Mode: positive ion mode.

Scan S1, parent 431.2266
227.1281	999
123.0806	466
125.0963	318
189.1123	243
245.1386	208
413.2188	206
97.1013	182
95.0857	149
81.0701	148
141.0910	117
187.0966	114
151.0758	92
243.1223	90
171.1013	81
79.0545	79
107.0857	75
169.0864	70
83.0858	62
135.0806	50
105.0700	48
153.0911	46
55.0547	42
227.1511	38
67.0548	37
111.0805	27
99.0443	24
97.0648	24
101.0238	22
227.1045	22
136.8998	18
Tentative composition C21H35O9+. Eluted at 230 s.
Annotated peaks: 55.0547 C4H7+; 79.0545 C6H7+; 81.0701 C6H9+; 83.0858 C6H11+; 95.0857 C7H11+; 97.1013 C7H13+; 105.0700 C8H9+; 107.0857 C8H11+; 123.0806 C8H11O+; 125.0963 C8H13O+; 135.0806 C9H11O+; 141.0910 C8H13O2+; 151.0758 C9H11O2+; 153.0911 C9H13O2+; 169.0864 C9H13O3+; 171.1013 C9H15O3+; 187.0966 C9H15O4+; 189.1123 C9H17O4+; 227.1281 C12H19O4+; 243.1223 C12H19O5+ loss of C9H16O4; 245.1386 C12H21O5+ loss of C9H14O4

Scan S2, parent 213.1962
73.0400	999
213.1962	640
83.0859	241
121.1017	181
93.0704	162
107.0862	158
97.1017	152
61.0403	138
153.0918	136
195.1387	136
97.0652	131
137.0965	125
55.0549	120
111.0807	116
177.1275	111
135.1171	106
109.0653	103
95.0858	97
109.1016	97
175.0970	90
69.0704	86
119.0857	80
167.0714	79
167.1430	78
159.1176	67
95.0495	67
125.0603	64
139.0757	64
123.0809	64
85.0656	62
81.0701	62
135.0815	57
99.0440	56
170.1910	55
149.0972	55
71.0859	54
Ion C12H25N2O+, likely [M+H]+ of C12H24N2O; structure open. Estimated probability 0.80. Eluted at 218 s.
Annotated peaks: 55.0549 C4H7+ loss of C8H18N2O; 69.0704 C5H9+ loss of C7H16N2O; 71.0859 C5H11+ loss of C7H14N2O; 73.0400 C2H5N2O+ loss of C10H20; 81.0701 C6H9+ loss of C6H16N2O; 83.0859 C6H11+ loss of C6H14N2O; 85.0656 C5H9O+ loss of C7H16N2; 93.0704 C7H9+ loss of C5H16N2O; 95.0495 C6H7O+ loss of C6H18N2; 95.0858 C7H11+ loss of C5H14N2O; 97.0652 C6H9O+ loss of C6H16N2; 97.1017 C7H13+ loss of C5H12N2O; 107.0862 C8H11+ loss of C4H14N2O; 109.0653 C7H9O+ loss of C5H16N2; 109.1016 C8H13+ loss of C4H12N2O; 111.0807 C7H11O+ loss of C5H14N2; 121.1017 C9H13+ loss of C3H12N2O; 135.1171 C10H15+ loss of C2H10N2O; 167.1430 C11H19O+ loss of CH6N2; 170.1910 C11H24N+ loss of HNCO; 213.1962 C12H25N2O+ precursor

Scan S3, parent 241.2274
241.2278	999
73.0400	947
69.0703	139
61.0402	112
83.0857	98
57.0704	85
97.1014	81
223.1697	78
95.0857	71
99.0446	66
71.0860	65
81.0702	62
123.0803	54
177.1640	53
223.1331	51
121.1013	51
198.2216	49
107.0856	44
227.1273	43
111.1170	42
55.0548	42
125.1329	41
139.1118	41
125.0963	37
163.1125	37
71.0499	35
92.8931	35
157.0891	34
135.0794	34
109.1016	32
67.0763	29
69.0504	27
Ion C14H29N2O+, likely [M+H]+ of C14H28N2O; structure open. Estimated probability 0.85. Eluted at 256 s.
Possible structures for C14H28N2O [M+H]+ (probability): 4-undecylimidazolidin-2-one, CCCCCCCCCCCC1CNC(=O)N1 (0.08); 5,5-dipentyl-1,3-diazinan-2-one, CCCCCC1(CCCCC)CNC(=O)NC1 (0.07); 4,5,6-tri(propan-2-yl)-1,3-diazepan-2-one, CC(C)C1CNC(=O)NC(C(C)C)C1C(C)C (0.04); CCCCCC1(CCCCC)CCNC(=O)N1 (in silico) (0.03); not listed (0.78)
Annotated peaks: 55.0548 C4H7+ loss of C10H22N2O; 57.0704 C4H9+ loss of C10H20N2O; 69.0703 C5H9+ loss of C9H20N2O; 71.0860 C5H11+ loss of C9H18N2O; 73.0400 C2H5N2O+ loss of C12H24; 81.0702 C6H9+ loss of C8H20N2O; 83.0857 C6H11+ loss of C8H18N2O; 95.0857 C7H11+ loss of C7H18N2O; 97.1014 C7H13+ loss of C7H16N2O; 107.0856 C8H11+ loss of C6H18N2O; 111.1170 C8H15+ loss of C6H14N2O; 121.1013 C9H13+ loss of C5H16N2O; 123.0803 C8H11O+ loss of C6H18N2; 125.1329 C9H17+ loss of C5H12N2O; 139.1118 C9H15O+ loss of C5H14N2; 177.1640 C13H21+ loss of CH8N2O; 198.2216 C13H28N+ loss of HNCO; 241.2278 C14H29N2O+ precursor

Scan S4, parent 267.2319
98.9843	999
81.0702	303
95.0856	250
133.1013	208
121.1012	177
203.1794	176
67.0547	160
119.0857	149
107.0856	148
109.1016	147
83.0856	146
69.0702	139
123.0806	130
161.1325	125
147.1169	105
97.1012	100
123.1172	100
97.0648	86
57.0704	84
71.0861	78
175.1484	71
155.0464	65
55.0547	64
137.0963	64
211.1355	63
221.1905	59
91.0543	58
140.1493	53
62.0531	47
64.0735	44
Ion C17H31O2+, likely [M+H]+ of C17H30O2; structure open. Estimated probability 0.77. Eluted at 316 s.
Annotated peaks: 55.0547 C4H7+; 57.0704 C4H9+; 67.0547 C5H7+; 69.0702 C5H9+ loss of C12H22O2; 71.0861 C5H11+ loss of C12H20O2; 81.0702 C6H9+ loss of C11H22O2; 83.0856 C6H11+ loss of C11H20O2; 91.0543 C7H7+ loss of C10H24O2; 95.0856 C7H11+ loss of C10H20O2; 97.0648 C6H9O+ loss of C11H22O; 97.1012 C7H13+ loss of C10H18O2; 107.0856 C8H11+ loss of C9H20O2; 109.1016 C8H13+ loss of C9H18O2; 119.0857 C9H11+ loss of C8H20O2; 121.1012 C9H13+ loss of C8H18O2; 123.0806 C8H11O+ loss of C9H20O; 123.1172 C9H15+ loss of C8H16O2; 133.1013 C10H13+ loss of C7H18O2; 137.0963 C9H13O+ loss of C8H18O; 203.1794 C15H23+ loss of C2H8O2; 221.1905 C15H25O+ loss of C2H6O

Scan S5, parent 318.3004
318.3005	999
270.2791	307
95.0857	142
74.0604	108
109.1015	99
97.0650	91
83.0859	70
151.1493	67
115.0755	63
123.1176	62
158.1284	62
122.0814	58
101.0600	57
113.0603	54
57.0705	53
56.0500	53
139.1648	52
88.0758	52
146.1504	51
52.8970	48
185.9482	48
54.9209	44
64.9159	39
Tentative composition C18H40NO3+. Estimated probability 0.76. Eluted at 294 s.
Possible structures for C18H39NO3 [M+H]+ (probability): N,N-bis(2-hydroxyethyl)tetradecan-1-amine oxide, CCCCCCCCCCCCCC[N+]([O-])(CCO)CCO (0.11); not listed (0.89)
Annotated peaks: 56.0500 C3H6N+; 57.0705 C4H9+; 74.0604 C3H8NO+; 83.0859 C6H11+; 88.0758 C4H10NO+; 95.0857 C7H11+; 97.0650 C6H9O+; 101.0600 C5H9O2+; 109.1015 C8H13+; 113.0603 C6H9O2+; 115.0755 C6H11O2+; 122.0814 C4H12NO3+ loss of C14H28; 123.1176 C9H15+ loss of C9H25NO3; 270.2791 C17H36NO+ loss of CH4O2; 318.3005 C18H40NO3+ precursor

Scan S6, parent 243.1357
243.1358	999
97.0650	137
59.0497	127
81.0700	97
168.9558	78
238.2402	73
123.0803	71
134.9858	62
Tentative composition C14H20NaO2+. Estimated probability 0.66. Eluted at 310 s.
Possible structures for C14H20O2 [M+Na]+ (probability): butibufen, CCC(C(=O)O)c1ccc(CC(C)C)cc1 (0.33); Hexyl phenylacetate, CCCCCCOC(=O)Cc1ccccc1 (0.05); CCOC(=O)C=CC1=CC2CC(C1)C2(C)C (0.04); not listed (0.58)
Annotated peaks: 59.0497 C3H7O+ loss of C11H13NaO; 81.0700 C6H9+ loss of C8H11NaO2; 97.0650 C6H9O+ loss of C8H11NaO; 123.0803 C8H11O+ loss of C6H9NaO; 243.1358 C14H20NaO2+ precursor

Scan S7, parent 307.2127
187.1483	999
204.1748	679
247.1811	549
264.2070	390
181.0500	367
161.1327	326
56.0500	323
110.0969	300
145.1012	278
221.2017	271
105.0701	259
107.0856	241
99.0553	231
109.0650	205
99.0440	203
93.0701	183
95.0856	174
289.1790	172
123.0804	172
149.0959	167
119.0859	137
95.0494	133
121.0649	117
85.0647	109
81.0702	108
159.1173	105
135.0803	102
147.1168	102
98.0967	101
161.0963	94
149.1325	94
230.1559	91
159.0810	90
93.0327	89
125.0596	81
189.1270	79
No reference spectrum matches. Formula candidates: C16H27N4O2+ (94% of fragment height). Neutral losses: HNCO to 264.2070. Low-mass fragments fit 149.1325 C11H17+, 147.1168 C11H15+, 145.1012 C11H13+, 110.0969 C7H12N+, 107.0856 C8H11+, 105.0701 C8H9+, 99.0553 C4H7N2O+, 99.0440 C5H7O2+, 98.0967 C6H12N+, 95.0856 C7H11+, 95.0494 C6H7O+, 93.0701 C7H9+, 85.0647 C5H9O+, 81.0702 C6H9+, 56.0500 C3H6N+. Eluted at 188 s.

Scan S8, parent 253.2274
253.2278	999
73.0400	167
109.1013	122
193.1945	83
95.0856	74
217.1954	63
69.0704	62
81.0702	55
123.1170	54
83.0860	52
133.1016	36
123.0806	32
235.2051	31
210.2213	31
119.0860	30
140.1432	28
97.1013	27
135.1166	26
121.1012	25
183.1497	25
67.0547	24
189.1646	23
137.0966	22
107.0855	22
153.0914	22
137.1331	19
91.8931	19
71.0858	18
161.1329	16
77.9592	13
Tentative composition C15H29N2O+. Estimated probability 0.88. Eluted at 296 s.
Annotated peaks: 67.0547 C5H7+ loss of C10H22N2O; 69.0704 C5H9+ loss of C10H20N2O; 71.0858 C5H11+ loss of C10H18N2O; 73.0400 C2H5N2O+ loss of C13H24; 81.0702 C6H9+ loss of C9H20N2O; 83.0860 C6H11+ loss of C9H18N2O; 95.0856 C7H11+ loss of C8H18N2O; 97.1013 C7H13+ loss of C8H16N2O; 107.0855 C8H11+ loss of C7H18N2O; 109.1013 C8H13+ loss of C7H16N2O; 119.0860 C9H11+ loss of C6H18N2O; 121.1012 C9H13+ loss of C6H16N2O; 123.0806 C8H11O+ loss of C7H18N2; 123.1170 C9H15+ loss of C6H14N2O; 133.1016 C10H13+ loss of C5H16N2O; 135.1166 C10H15+ loss of C5H14N2O; 137.0966 C9H13O+ loss of C6H16N2; 137.1331 C10H17+ loss of C5H12N2O; 140.1432 C9H18N+ loss of C6H11NO; 161.1329 C12H17+ loss of C3H12N2O; 183.1497 C10H19N2O+ loss of C5H10; 189.1646 C14H21+ loss of CH8N2O; 193.1945 C14H25+ loss of CH4N2O; 210.2213 C14H28N+ loss of HNCO; 253.2278 C15H29N2O+ precursor

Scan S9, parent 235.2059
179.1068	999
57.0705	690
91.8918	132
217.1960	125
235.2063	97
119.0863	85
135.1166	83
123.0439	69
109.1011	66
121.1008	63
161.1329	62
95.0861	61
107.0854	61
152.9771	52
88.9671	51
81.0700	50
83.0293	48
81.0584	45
The ion is C16H27O+. Eluted at 319 s.

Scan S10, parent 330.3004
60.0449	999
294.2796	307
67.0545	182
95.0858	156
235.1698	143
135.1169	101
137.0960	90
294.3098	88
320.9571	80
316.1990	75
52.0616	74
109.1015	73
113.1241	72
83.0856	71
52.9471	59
Ion C19H40NO3+, likely [M+H]+ of C19H39NO3; structure open. Estimated probability 0.88. Eluted at 280 s.
Possible structures for C19H39NO3 [M+H]+ (probability): Penaresidin A, CCC(C)C(O)CCCCCCCCCCC1NC(CO)C1O (0.06); CCC(C)CC(O)CCCCCCCCCC1NC(CO)C1O (0.04); not listed (0.90)
Annotated peaks: 60.0449 C2H6NO+; 67.0545 C5H7+; 83.0856 C6H11+; 95.0858 C7H11+; 109.1015 C8H13+; 135.1169 C10H15+ loss of C9H25NO3; 137.0960 C9H13O+ loss of C10H27NO2; 294.2796 C19H36NO+ loss of 2 H2O

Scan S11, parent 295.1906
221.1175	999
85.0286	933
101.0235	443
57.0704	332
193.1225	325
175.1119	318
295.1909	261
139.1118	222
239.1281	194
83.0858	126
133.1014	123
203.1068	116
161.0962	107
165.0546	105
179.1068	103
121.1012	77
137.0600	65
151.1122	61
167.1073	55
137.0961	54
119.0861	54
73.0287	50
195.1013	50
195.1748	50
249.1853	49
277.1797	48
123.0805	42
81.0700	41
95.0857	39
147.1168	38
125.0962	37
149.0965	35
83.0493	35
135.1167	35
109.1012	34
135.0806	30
Ion C17H27O4+, likely [M+H]+ of C17H26O4; structure open. Estimated probability 0.88. Eluted at 280 s.
Annotated peaks: 57.0704 C4H9+; 73.0287 C3H5O2+; 81.0700 C6H9+; 83.0858 C6H11+; 85.0286 C4H5O2+; 101.0235 C4H5O3+ loss of C13H22O; 119.0861 C9H11+ loss of C8H16O4; 121.1012 C9H13+ loss of C8H14O4; 123.0805 C8H11O+ loss of C9H16O3; 133.1014 C10H13+ loss of C7H14O4; 137.0600 C8H9O2+ loss of C9H18O2; 137.0961 C9H13O+ loss of C8H14O3; 139.1118 C9H15O+ loss of C8H12O3; 151.1122 C10H15O+ loss of C7H12O3; 161.0962 C11H13O+ loss of C6H14O3; 165.0546 C9H9O3+ loss of C8H18O; 167.1073 C10H15O2+ loss of C7H12O2; 175.1119 C12H15O+ loss of C5H12O3; 179.1068 C11H15O2+ loss of C6H12O2; 193.1225 C12H17O2+ loss of C5H10O2; 195.1013 C11H15O3+ loss of C6H12O; 195.1748 C13H23O+ loss of C4H4O3; 221.1175 C13H17O3+ loss of C4H10O; 239.1281 C13H19O4+ loss of C4H8; 249.1853 C16H25O2+ loss of CH2O2; 277.1797 C17H25O3+ loss of H2O; 295.1909 C17H27O4+ precursor

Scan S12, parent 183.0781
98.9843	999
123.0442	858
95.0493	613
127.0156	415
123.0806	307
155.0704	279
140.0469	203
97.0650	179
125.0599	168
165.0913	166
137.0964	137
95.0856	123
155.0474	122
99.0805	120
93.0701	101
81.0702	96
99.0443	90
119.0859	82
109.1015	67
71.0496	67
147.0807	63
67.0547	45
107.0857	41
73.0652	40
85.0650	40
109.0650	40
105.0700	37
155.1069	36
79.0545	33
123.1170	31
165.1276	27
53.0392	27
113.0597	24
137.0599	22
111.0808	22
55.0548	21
[M+H]+ of C6H15O4P, probably Triethyl phosphate, CCOP(=O)(OCC)OCC. Estimated probability 0.78. Eluted at 182 s.
Possible structures for C6H15O4P [M+H]+ (probability): Triethyl phosphate, CCOP(=O)(OCC)OCC (0.78); not listed (0.22)
Annotated peaks: 67.0547 C5H7+ loss of CH9O4P; 71.0496 C4H7O+ loss of C2H9O3P; 73.0652 C4H9O+ loss of C2H7O3P; 81.0702 C6H9+ loss of H7O4P; 95.0493 C6H7O+ loss of H9O3P; 97.0650 C6H9O+ loss of H7O3P; 98.9843 H4O4P+ loss of C6H12; 99.0805 C6H11O+ loss of H5O3P; 127.0156 C2H8O4P+ loss of C4H8; 155.0474 C4H12O4P+ loss of C2H4

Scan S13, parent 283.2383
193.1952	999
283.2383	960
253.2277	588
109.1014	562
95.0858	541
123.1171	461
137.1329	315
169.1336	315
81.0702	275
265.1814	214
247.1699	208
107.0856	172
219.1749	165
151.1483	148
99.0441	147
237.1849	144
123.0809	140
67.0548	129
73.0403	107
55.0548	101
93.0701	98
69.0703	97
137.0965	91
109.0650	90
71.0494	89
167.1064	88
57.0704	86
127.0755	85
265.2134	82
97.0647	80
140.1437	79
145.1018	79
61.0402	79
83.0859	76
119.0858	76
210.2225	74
Ion C16H31N2O2+, likely [M+H]+ of C16H30N2O2; structure open. Estimated probability 0.81. Eluted at 255 s.
Annotated peaks: 55.0548 C4H7+; 57.0704 C4H9+; 67.0548 C5H7+; 69.0703 C5H9+; 71.0494 C4H7O+; 73.0403 C2H5N2O+; 81.0702 C6H9+; 83.0859 C6H11+; 93.0701 C7H9+ loss of C9H22N2O2; 95.0858 C7H11+ loss of C9H20N2O2; 97.0647 C6H9O+ loss of C10H22N2O; 99.0441 C5H7O2+ loss of C11H24N2; 107.0856 C8H11+ loss of C8H20N2O2; 109.0650 C7H9O+ loss of C9H22N2O; 109.1014 C8H13+ loss of C8H18N2O2; 119.0858 C9H11+ loss of C7H20N2O2; 123.0809 C8H11O+ loss of C8H20N2O; 123.1171 C9H15+ loss of C7H16N2O2; 127.0755 C7H11O2+ loss of C9H20N2; 137.0965 C9H13O+ loss of C7H18N2O; 137.1329 C10H17+ loss of C6H14N2O2; 140.1437 C9H18N+ loss of C7H13NO2; 145.1018 C11H13+ loss of C5H18N2O2; 151.1483 C11H19+ loss of C5H12N2O2; 167.1064 C10H15O2+ loss of C6H16N2; 169.1336 C9H17N2O+ loss of C7H14O; 193.1952 C14H25+ loss of C2H6N2O2; 210.2225 C14H28N+ loss of C2H3NO2; 219.1749 C15H23O+ loss of CH8N2O; 237.1849 C15H25O2+ loss of CH6N2; 253.2277 C15H29N2O+ loss of CH2O; 283.2383 C16H31N2O2+ precursor

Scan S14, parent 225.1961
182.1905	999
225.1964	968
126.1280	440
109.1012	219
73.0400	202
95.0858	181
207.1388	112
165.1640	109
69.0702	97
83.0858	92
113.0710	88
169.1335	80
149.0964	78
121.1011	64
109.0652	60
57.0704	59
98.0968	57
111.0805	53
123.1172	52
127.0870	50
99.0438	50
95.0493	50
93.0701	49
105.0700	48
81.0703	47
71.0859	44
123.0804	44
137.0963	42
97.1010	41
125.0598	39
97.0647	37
Tentative composition C13H25N2O+. The call may need more than this one scan. Estimated probability 0.83. Eluted at 266 s.
Annotated peaks: 57.0704 C4H9+ loss of C9H16N2O; 69.0702 C5H9+ loss of C8H16N2O; 71.0859 C5H11+ loss of C8H14N2O; 73.0400 C2H5N2O+ loss of C11H20; 81.0703 C6H9+ loss of C7H16N2O; 83.0858 C6H11+ loss of C7H14N2O; 93.0701 C7H9+ loss of C6H16N2O; 95.0493 C6H7O+ loss of C7H18N2; 95.0858 C7H11+ loss of C6H14N2O; 97.1010 C7H13+ loss of C6H12N2O; 98.0968 C6H12N+ loss of C7H13NO; 105.0700 C8H9+ loss of C5H16N2O; 109.0652 C7H9O+ loss of C6H16N2; 109.1012 C8H13+ loss of C5H12N2O; 111.0805 C7H11O+ loss of C6H14N2; 113.0710 C5H9N2O+ loss of C8H16; 121.1011 C9H13+ loss of C4H12N2O; 123.0804 C8H11O+ loss of C5H14N2; 123.1172 C9H15+ loss of C4H10N2O; 126.1280 C8H16N+ loss of C5H9NO; 127.0870 C6H11N2O+ loss of C7H14; 137.0963 C9H13O+ loss of C4H12N2; 165.1640 C12H21+ loss of CH4N2O; 169.1335 C9H17N2O+ loss of C4H8; 182.1905 C12H24N+ loss of HNCO; 225.1964 C13H25N2O+ precursor

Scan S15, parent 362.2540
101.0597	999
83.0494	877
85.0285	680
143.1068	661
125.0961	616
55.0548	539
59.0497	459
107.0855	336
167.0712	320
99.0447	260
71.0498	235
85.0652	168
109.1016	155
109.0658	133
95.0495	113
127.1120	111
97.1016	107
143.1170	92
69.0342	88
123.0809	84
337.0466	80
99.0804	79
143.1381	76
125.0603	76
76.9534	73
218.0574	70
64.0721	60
Ion C18H36NO6+, likely [M+NH4]+ of C18H32O6; structure open. Estimated probability 0.89. Eluted at 207 s.
Annotated peaks: 55.0548 C4H7+; 59.0497 C3H7O+; 69.0342 C4H5O+; 71.0498 C4H7O+; 83.0494 C5H7O+; 85.0285 C4H5O2+; 85.0652 C5H9O+; 95.0495 C6H7O+; 97.1016 C7H13+; 99.0447 C5H7O2+; 99.0804 C6H11O+; 101.0597 C5H9O2+; 107.0855 C8H11+; 109.0658 C7H9O+; 109.1016 C8H13+; 123.0809 C8H11O+; 125.0603 C7H9O2+; 125.0961 C8H13O+; 127.1120 C8H15O+; 143.1068 C8H15O2+; 167.0712 C9H11O3+ loss of C9H25NO3

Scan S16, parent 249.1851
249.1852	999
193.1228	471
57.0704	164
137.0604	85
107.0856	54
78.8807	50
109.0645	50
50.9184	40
[M+H]+ of C16H24O2, probably 3',5'-Bis(tert-butyl)-4'-hydroxyacetophenone, CC(=O)c1cc(C(C)(C)C)c(O)c(C(C)(C)C)c1. Estimated probability 0.75. Eluted at 321 s.
Possible structures for C16H24O2 [M+H]+ (probability): 3',5'-Bis(tert-butyl)-4'-hydroxyacetophenone, CC(=O)c1cc(C(C)(C)C)c(O)c(C(C)(C)C)c1 (0.75); 1-(3,5-ditert-butyl-2-hydroxyphenyl)ethanone, CC(=O)c1cc(C(C)(C)C)cc(C(C)(C)C)c1O (0.03); 7-tert-butyl-2,2,8-trimethyl-3,4-dihydrochromen-6-ol, Cc1c2c(cc(O)c1C(C)(C)C)CCC(C)(C)O2 (0.03); not listed (0.19)
Annotated peaks: 57.0704 C4H9+ (*C(C)(C)C); 107.0856 C8H11+ loss of C8H14O2; 109.0645 C7H9O+ loss of C9H16O; 137.0604 C8H9O2+ loss of C8H16; 193.1228 C12H17O2+ (*c1cc(C(C)=O)cc(C(C)(C)C)c1O); 249.1852 C16H25O2+ precursor

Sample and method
Sample origin: Homo sapiens
MS platform: Q Exactive
Material: skin swab
Data set: Pharm vs Control Skin study
